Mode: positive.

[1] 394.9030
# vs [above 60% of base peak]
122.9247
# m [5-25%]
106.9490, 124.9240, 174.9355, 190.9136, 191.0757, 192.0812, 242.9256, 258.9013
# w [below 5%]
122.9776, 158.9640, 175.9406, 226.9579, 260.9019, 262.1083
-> Reads as inorganic or metal-containing ion. Observed at 72 s.

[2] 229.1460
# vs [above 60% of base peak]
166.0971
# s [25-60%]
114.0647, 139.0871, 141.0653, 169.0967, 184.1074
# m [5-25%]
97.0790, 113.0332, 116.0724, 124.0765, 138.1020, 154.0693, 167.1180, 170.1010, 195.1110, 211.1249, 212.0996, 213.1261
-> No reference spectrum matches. No formula scored well. Observed at 82 s.

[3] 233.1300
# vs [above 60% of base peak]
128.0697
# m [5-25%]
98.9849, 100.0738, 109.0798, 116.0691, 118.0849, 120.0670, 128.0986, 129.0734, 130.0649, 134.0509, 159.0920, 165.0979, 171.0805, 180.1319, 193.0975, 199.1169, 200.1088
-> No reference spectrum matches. Tentative formulas, best first: C13H17N2O2+ (58% of fragment height). By mass alone: 118.0849 C5H12NO2+, 116.0691 C5H10NO2+. Observed at 111 s.

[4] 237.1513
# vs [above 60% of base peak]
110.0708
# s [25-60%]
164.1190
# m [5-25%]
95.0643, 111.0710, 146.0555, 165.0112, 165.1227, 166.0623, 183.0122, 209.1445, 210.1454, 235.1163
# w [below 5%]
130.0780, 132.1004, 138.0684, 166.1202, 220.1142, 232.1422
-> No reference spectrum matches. Tentative formulas, best first: C14H21O3+ (40% of fragment height). Observed at 174 s.

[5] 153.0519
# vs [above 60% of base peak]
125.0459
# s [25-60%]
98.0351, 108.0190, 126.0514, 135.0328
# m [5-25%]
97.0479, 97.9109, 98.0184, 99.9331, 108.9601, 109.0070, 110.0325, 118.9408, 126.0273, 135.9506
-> Ion C4H5N6O+, likely [M+H]+ of C4H4N6O; structure open. Observed at 219 s.

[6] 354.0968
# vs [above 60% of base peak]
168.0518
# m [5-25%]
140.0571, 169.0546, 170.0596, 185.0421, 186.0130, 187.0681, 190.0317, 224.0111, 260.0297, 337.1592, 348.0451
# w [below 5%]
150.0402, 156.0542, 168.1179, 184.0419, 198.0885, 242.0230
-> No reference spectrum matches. Tentative formulas, best first: C11H20N3O8S+ (84% of fragment height). Observed at 258 s.

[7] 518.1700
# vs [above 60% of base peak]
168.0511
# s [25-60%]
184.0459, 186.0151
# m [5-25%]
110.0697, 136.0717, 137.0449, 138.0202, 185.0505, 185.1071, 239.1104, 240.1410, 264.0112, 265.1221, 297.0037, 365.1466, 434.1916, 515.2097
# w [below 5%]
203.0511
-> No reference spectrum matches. No formula scored well. Observed at 261 s.

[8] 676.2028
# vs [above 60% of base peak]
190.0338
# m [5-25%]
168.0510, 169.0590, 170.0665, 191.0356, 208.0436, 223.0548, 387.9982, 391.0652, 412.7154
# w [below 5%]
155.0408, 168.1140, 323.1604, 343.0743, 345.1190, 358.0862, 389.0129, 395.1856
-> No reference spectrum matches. Tentative formulas, best first: C35H34NO13+ (96% of fragment height). Observed at 262 s.

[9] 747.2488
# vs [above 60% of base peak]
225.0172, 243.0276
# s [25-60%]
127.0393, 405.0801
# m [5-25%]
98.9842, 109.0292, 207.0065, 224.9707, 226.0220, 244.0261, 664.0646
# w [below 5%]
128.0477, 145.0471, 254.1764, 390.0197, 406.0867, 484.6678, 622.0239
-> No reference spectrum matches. Tentative formulas, best first: C34H44NaO17+ (86% of fragment height). Observed at 401 s.

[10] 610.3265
# vs [above 60% of base peak]
286.1402
# s [25-60%]
127.0863 [C6H11N2O+], 155.0818 [C7H11N2O2+], 189.0876, 456.2121
# m [5-25%]
129.1024 [C6H13N2O+], 136.0756 [C8H10NO+], 156.0778 [C6H10N3O2+], 171.0767 [C7H11N2O3+], 173.0901, 187.0712, 250.1189 [C12H16N3O3+], 268.1287, 287.1408, 325.1505, 422.2008, 553.2609 [C24H37N6O9+ (loss of C3H7N)], 554.2708
-> Best ion formula, uncertain: C27H44N7O9+. A better scan would help confirm this. Observed at 493 s.

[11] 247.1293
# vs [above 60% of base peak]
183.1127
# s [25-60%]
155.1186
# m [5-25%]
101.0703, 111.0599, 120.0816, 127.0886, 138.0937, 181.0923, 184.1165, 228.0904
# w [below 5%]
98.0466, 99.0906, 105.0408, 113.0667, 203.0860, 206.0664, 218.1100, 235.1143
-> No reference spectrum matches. Tentative formulas, best first: C10H19N2O5+ (54% of fragment height). Neutral losses: CH2O2 + H2O to 183.1127. By mass alone: 101.0703 C4H9N2O+. Observed at 503 s.

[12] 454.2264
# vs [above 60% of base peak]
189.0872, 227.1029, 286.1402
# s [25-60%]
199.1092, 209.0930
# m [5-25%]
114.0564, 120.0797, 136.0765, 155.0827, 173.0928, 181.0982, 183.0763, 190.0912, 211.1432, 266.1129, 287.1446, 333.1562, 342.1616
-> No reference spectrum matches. No formula scored well. By mass alone: 114.0564 C5H8NO2+. Observed at 504 s.

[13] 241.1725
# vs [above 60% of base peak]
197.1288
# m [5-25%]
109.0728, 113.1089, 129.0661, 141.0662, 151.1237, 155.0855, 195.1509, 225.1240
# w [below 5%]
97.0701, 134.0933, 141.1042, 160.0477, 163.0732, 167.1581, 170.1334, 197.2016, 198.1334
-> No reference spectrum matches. No formula scored well. By mass alone: 151.1237 C9H15N2+, 113.1089 C6H13N2+. Observed at 517 s.

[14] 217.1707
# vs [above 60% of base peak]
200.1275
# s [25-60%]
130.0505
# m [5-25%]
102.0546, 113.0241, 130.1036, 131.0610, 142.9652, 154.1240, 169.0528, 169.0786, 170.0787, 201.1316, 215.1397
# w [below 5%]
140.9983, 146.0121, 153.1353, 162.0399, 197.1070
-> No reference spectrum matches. No formula scored well. Observed at 519 s.

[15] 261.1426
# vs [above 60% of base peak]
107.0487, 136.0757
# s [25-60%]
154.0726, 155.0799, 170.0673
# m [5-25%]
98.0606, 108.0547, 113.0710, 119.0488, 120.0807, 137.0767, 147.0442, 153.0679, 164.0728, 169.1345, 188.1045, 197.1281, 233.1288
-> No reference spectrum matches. Tentative formulas, best first: C11H21N2O5+ (80% of fragment height). Neutral losses: CH2O2 + H2O to 197.1281. Observed at 523 s.

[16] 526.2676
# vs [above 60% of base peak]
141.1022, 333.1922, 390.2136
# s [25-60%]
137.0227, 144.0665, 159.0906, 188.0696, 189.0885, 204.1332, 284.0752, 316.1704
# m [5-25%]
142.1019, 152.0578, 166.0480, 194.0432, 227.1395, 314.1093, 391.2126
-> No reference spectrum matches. No formula scored well. Observed at 529 s.

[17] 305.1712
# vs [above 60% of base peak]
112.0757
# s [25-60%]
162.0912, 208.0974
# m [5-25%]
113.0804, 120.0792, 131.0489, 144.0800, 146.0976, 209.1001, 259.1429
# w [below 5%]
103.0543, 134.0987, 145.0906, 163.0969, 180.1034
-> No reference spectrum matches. Tentative formulas, best first: C13H25N2O6+ (86% of fragment height). The first would be C13H24N2O6 as [M+H]+. Assuming C13H25N2O6+: peaks explained: 208.0974 C11H14NO3+, 162.0912 C10H12NO+, 146.0976 C10H12N+, 144.0800 C10H10N+, 131.0489 C9H7O+, 120.0792 C8H10N+, 112.0757 C6H10NO+. Observed at 539 s.

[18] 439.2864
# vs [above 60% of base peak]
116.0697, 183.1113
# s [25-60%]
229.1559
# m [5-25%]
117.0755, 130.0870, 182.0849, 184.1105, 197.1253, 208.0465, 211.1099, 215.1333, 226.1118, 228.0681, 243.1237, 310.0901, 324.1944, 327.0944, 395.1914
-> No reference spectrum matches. No formula scored well. By mass alone: 116.0697 C5H10NO2+. Observed at 558 s.

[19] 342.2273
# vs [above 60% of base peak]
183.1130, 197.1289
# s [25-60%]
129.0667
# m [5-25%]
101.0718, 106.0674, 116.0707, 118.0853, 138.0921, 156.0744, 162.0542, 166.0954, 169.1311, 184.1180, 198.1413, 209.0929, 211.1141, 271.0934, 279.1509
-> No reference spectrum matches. No formula scored well. By mass alone: 118.0853 C5H12NO2+, 116.0707 C5H10NO2+, 101.0718 C4H9N2O+. Observed at 559 s.

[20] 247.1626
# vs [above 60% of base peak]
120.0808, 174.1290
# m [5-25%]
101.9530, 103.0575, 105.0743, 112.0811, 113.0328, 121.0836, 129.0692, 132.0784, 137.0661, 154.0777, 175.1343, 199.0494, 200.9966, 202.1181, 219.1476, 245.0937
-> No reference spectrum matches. No formula scored well. Observed at 569 s.

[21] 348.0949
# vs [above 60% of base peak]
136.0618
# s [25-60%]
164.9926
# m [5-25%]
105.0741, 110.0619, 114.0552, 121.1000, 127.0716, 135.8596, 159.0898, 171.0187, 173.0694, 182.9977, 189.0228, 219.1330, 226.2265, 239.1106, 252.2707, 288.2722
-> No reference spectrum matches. No formula scored well. By mass alone: 110.0619 C6H8NO+. Observed at 600 s.

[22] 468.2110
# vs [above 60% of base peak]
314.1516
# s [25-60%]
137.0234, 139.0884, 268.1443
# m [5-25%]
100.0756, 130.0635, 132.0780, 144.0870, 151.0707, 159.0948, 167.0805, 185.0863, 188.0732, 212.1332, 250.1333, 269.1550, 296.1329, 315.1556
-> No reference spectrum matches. No formula scored well. By mass alone: 139.0884 C7H11N2O+. Observed at 644 s.

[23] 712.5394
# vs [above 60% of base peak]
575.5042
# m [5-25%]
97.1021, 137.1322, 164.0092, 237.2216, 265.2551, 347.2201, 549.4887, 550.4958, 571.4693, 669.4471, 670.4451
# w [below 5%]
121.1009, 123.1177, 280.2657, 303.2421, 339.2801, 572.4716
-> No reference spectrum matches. Tentative formulas, best first: C40H74NO9+ (88% of fragment height). By mass alone: 97.1021 C7H13+. Observed at 659 s.

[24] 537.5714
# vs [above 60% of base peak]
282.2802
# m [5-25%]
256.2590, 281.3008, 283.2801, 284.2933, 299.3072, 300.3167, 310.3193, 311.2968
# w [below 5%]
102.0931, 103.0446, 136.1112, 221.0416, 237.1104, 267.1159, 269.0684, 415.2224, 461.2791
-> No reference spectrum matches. Tentative formulas, best first: C35H73N2O+ (50% of fragment height). Observed at 691 s.

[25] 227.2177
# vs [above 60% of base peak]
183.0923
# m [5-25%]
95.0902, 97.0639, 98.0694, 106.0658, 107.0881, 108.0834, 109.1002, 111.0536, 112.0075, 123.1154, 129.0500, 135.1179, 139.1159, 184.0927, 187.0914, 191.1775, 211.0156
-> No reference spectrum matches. No formula scored well. Observed at 694 s.

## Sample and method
Species named by the depositors: Colostethus panamansis
Mass spectrometer: maXis
Run details: extract: ethyl acetate; setting: ventral skin; medium: R2A broth
Study: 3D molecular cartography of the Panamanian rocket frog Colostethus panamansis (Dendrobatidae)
